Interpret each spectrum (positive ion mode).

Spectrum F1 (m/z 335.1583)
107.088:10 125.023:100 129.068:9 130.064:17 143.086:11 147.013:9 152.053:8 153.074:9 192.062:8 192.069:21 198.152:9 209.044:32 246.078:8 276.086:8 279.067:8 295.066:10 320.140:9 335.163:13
By mass alone: 143.086 C11H11+. It comes off at 3.0 min. Energy setting: 15.

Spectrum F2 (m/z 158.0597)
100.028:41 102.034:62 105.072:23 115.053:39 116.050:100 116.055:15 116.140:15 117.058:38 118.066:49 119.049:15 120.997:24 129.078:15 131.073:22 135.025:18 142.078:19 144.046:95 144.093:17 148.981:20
Tentative composition C10H8NO+. Much of the strong signal is not assigned to this ion. It comes off at 2.5 min. Energy setting: 15.

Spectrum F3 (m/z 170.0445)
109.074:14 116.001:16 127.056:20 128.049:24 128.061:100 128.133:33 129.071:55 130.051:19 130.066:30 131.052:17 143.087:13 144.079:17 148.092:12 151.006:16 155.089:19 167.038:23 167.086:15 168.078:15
Tentative composition C7H8NO4+. This scan alone may not settle the call. Much of the strong signal is not assigned to this ion. It comes off at 2.6 min. Energy setting: 15.

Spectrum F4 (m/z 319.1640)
103.054:5[C8H7+] 130.065:100[C9H8N+ (loss of C8H15NO4)] 131.068:12 319.163:8[precursor]
Tentatively C[N+](C)(C)CC(CC(=O)[O-])OC(=O)Cc1c[nH]c2ccccc12 (C17H22N2O4, [M+H]+). Likely class: Indoles and derivatives. (p = 0.62). It comes off at 2.6 min. Energy setting: 15.
Possible structures for C17H22N2O4 [M+H]+ (probability): C[N+](C)(C)CC(CC(=O)[O-])OC(=O)Cc1c[nH]c2ccccc12, p=0.62 | other, p=0.38

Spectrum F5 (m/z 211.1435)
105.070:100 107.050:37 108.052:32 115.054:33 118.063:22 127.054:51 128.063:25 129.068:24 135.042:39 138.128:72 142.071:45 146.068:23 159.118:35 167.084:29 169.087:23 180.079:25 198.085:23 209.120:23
Tentative composition C11H19N2O2+. This scan alone may not settle the call. Much of the strong signal is not assigned to this ion. It comes off at 2.7 min. Energy setting: 15.

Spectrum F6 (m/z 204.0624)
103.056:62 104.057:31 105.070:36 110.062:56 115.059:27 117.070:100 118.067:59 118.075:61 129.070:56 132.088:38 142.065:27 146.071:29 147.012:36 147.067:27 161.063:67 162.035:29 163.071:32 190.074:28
Tentative composition C9H11NNaO3+. Another ion of the same compound would help confirm this. Much of the strong signal is not assigned to this ion. It comes off at 2.5 min. Energy setting: 15.

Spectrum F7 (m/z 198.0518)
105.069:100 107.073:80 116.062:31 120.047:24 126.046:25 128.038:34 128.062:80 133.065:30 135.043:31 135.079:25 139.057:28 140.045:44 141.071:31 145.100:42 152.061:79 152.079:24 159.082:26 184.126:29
Composition C10H9NNaO2+; not identified further. Another ion of the same compound would help confirm this. Much of the strong signal is not assigned to this ion. It comes off at 2.8 min. Energy setting: 15.

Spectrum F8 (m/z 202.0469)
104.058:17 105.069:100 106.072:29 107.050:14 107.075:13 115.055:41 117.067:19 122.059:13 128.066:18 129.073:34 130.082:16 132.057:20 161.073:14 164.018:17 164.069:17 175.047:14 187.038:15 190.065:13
Tentative composition C9H9NNaO3+. Another ion of the same compound would help confirm this. Much of the strong signal is not assigned to this ion. It comes off at 2.4 min. Energy setting: 15.

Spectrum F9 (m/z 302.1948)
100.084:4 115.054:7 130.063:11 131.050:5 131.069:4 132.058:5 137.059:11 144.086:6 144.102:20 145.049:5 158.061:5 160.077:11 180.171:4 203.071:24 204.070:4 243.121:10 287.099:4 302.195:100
Precursor loses C3H9N to 243.121. It comes off at 2.5 min. Energy setting: 15.

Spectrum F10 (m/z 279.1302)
109.065:91[C7H9O+ (loss of C5H11N2NaO3)] 118.065:5[C8H8N+ (loss of C4H12NNaO4)] 123.053:8[C4H8N2NaO+ (loss of C8H12O3)] 130.051:36[C5H8NO3+ (loss of C7H12NNaO)] 136.076:5[C8H10NO+ (loss of C4H10NNaO3)] 137.060:19[C8H9O2+ (loss of C4H11N2NaO2)] 147.080:7[C10H11O+ (loss of C2H9N2NaO3)] 151.047:52[C5H8N2NaO2+ (loss of C7H12O2)] 152.031:13[C5H7NNaO3+ (loss of C7H13NO)] 153.051:4[C6H10NaO3+ (loss of C6H10N2O)] 154.084:5[C6H13NNaO2+ (loss of C6H7NO2)] 154.088:9 169.059:9[C5H10N2NaO3+ (loss of C7H10O)] 201.045:7 234.111:5[C11H17NNaO3+ (loss of CH3NO)] 261.120:5[C12H18N2NaO3+ (loss of H2O)] 262.104:43[C12H17NNaO4+ (loss of NH3)] 279.130:100[precursor]
Tentative composition C12H20N2NaO4+. Another ion of the same compound would help confirm this. (p = 0.55). It comes off at 2.9 min. Energy setting: 15.

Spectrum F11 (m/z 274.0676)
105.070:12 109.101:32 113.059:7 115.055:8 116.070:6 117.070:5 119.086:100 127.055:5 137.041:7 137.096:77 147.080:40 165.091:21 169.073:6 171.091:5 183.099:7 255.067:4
Tentative formulas, best first: C10H16N3O2S2+ (score 0.27, explains 81%); C12H13NNaO5+ (score 0.11, explains 78%). By mass alone: 119.086 C9H11+, 117.070 C9H9+, 116.070 C5H10NO2+, 115.055 C9H7+, 105.070 C8H9+. It comes off at 2.4 min. Energy setting: 15.

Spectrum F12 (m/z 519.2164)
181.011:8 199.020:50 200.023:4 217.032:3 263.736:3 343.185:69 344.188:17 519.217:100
Tentative composition C25H36NaO10+. This scan alone may not settle the call. It comes off at 2.8 min. Energy setting: 15.

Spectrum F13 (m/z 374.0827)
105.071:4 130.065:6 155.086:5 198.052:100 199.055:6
Tentative formulas, best first: C14H20N3O5S2+ (score 0.26, explains 92%). Precursor loses C6H8O6 to 198.052. By mass alone: 130.065 C9H8N+. It comes off at 2.7 min. Energy setting: 15.

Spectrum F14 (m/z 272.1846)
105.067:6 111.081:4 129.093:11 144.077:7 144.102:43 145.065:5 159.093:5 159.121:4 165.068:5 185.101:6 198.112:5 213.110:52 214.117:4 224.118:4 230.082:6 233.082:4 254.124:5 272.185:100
Tentative composition C14H26NO4+. This spectrum alone may not be enough to confirm it. It comes off at 2.9 min. Energy setting: 15.

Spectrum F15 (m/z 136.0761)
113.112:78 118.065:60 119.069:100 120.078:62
Tentative composition C8H10NO+. Much of the strong signal is not assigned to this ion. It comes off at 2.3 min. Energy setting: 15.

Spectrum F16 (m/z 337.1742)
107.047:5 109.029:4[C6H5O2+] 122.099:5 130.064:5[C9H8N+] 136.076:100[C8H10NO+] 137.079:5 148.075:9[C9H10NO+ (loss of C8H15NO4)] 150.090:4[C9H12NO+ (loss of C8H13NO4)] 154.088:4 280.115:5
Tentative composition C17H25N2O5+. Another ion of the same compound would help confirm this. (p = 0.71). It comes off at 2.7 min. Energy setting: 15.

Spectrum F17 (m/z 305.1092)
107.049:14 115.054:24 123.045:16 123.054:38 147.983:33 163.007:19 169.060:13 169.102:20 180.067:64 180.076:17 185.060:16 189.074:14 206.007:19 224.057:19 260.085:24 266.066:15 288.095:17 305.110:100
By mass alone: 123.045 C7H7O2+, 115.054 C9H7+. It comes off at 2.9 min. Energy setting: 15.

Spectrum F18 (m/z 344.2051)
108.958:21 109.102:34[C8H13+] 115.054:24[C9H7+] 119.086:26[C9H11+] 131.085:25[C10H11+] 131.089:26 136.040:98[C7H6NO2+] 137.096:66[C9H13O+] 143.084:28[C11H11+] 144.080:24[C10H10N+] 145.101:23[C11H13+ (loss of C6H17NO6)] 155.084:37 165.092:57[C10H13O2+ (loss of C7H17NO4)] 169.083:40 204.063:100 279.134:25 312.067:22 344.209:33[precursor]
A weak lead: CAR 10:2;O2, C17H29NO6, [M+H]+. This scan alone may not settle the call. (p = 0.57). It comes off at 2.8 min. Energy setting: 15.

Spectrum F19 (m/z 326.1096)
107.049:5[C7H7O+] 119.048:5[C6H8NaO+] 119.086:8[C9H11+] 123.052:12[C4H8N2NaO+] 137.096:6[C9H13O+ (loss of C6H4N3NaO3)] 147.078:10[C8H12NaO+ (loss of C7H5N3O3)] 151.050:11[C7H7N2O2+ (loss of C8H10NNaO2)] 152.033:11 165.091:8[C10H13O2+ (loss of C5H4N3NaO2)] 169.059:12[C5H10N2NaO3+ (loss of C10H7NO)] 198.052:5 280.106:5[C14H15N3NaO2+ (loss of CH2O2)] 281.086:36 281.093:7 309.083:44[C15H14N2NaO4+ (loss of NH3)] 309.088:15 310.086:10 326.108:100[precursor]
Tentatively indol-3-ylacetylglutamine, NC(=O)CCC(NC(=O)Cc1c[nH]c2ccccc12)C(=O)O (C15H17N3O4, [M+Na]+). Likely class: Carboxylic acids and derivatives. This scan alone may not settle the call. (p = 0.70). It comes off at 2.4 min. Energy setting: 15.
Possible structures for C15H17N3O4 [M+Na]+ (probability): indol-3-ylacetylglutamine, NC(=O)CCC(NC(=O)Cc1c[nH]c2ccccc12)C(=O)O, p=0.70 | NC(=O)CCC(NC(=O)Cc1cc2ccccc2[nH]1)C(=O)O, p=0.03 | other, p=0.27

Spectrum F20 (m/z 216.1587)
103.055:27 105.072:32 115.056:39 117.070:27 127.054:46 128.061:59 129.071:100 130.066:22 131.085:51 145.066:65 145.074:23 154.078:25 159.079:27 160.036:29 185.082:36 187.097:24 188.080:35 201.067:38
Tentative composition C11H22NO3+. Much of the strong signal is not assigned to this ion. It comes off at 2.8 min. Energy setting: 15.

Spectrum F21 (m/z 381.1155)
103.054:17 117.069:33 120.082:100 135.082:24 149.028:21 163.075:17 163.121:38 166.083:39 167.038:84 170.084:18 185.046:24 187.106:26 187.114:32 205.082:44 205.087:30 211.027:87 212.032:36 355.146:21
Precursor loses C6H8O6 to 205.082. By mass alone: 120.082 C8H10N+. Often a marker: 120.082 (phenylalanine immonium); isomers are possible. It comes off at 2.6 min. Energy setting: 15.

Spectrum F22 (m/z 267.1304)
102.055:10[C4H8NO2+ (loss of C7H12NNaO2)] 115.055:7[C9H7+ (loss of C2H13N2NaO4)] 118.067:9 123.053:10[C4H8N2NaO+ (loss of C7H12O3)] 130.050:56[C5H8NO3+ (loss of C6H12NNaO)] 130.064:9 131.057:10[C6H8N2Na+ (loss of C5H12O4)] 148.061:8[C5H10NO4+ (loss of C6H10NNa)] 151.048:60[C5H8N2NaO2+ (loss of C6H12O2)] 152.029:9 152.033:25[C5H7NNaO3+ (loss of C6H13NO)] 152.049:7 158.062:6 167.075:12 169.060:17[C7H9N2O3+ (loss of C4H11NaO)] 176.109:7 250.104:19[C11H17NNaO4+ (loss of NH3)] 267.130:100[precursor]
Tentatively hexanoylglutamine, CCCCCC(=O)NC(CCC(N)=O)C(=O)O or a related isomer (C11H20N2O4, [M+Na]+). This scan alone may not settle the call. (p = 0.53). It comes off at 2.6 min. Energy setting: 15.
Possible structures for C11H20N2O4 [M+Na]+ (probability): hexanoylglutamine, CCCCCC(=O)NC(CCC(N)=O)C(=O)O, p=0.31 | isocaproylglutamine, CC(C)CCC(=O)NC(CCC(N)=O)C(=O)O, p=0.04 | other, p=0.65

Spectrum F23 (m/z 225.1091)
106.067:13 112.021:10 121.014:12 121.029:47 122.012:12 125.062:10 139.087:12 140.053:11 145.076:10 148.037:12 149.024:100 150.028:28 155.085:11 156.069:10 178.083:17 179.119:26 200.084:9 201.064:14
Unknown. It comes off at 2.5 min. Energy setting: 15.

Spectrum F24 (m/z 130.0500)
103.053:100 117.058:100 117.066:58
Tentative composition C5H8NO3+. This scan alone may not settle the call. It comes off at 2.7 min. Energy setting: 15.

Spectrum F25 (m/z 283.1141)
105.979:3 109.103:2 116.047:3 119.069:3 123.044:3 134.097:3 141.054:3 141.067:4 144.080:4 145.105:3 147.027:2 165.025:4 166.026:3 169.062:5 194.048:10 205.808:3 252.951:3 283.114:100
By mass alone: 134.097 C9H12N+. It comes off at 2.5 min. Energy setting: 15.

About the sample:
MS platform: Waters SYNAPT G2-S
